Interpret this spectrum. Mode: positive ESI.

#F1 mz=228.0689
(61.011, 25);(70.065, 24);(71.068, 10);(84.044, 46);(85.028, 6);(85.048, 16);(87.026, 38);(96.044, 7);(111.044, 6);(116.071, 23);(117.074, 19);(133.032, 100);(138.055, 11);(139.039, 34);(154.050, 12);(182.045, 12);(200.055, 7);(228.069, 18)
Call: Tentative composition C10H14NO3S+. A better scan would help confirm this. Retention 119 s.
Chance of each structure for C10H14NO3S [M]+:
  CSCCC(C(=O)O)[n+]1cccc(O)c1 (in silico), p=0.15
  none of these, p=0.85
Fragment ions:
  61.011 C2H5S+ (loss of C8H9NO3)
  70.065 C4H8N+ (loss of C6H6O3S)
  84.044 C4H6NO+ (loss of C6H8O2S)
  85.028 C4H5O2+ (loss of C6H9NOS)
  87.026 C4H7S+ (loss of C6H7NO3)
  96.044 C5H6NO+ (loss of C5H8O2S)
  111.044 C6H7O2+ (loss of C4H7NOS)
  116.071 C5H10NO2+ (loss of C5H4OS)
  133.032 C5H9O2S+ (loss of C5H5NO)
  138.055 C7H8NO2+ (loss of C3H6OS)
  139.039 C7H7O3+ (loss of C3H7NS)
  154.050 C7H8NO3+ (loss of C3H6S)
  228.069 C10H14NO3S+ (precursor)

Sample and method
Organism: Mus musculus
Mass spectrometer: Q Exactive
Method: Q Exactive
Material: feces
Strain: C57BL/6J
Project: Hyperglycemic Gut Antibiotic Resilience
Keywords: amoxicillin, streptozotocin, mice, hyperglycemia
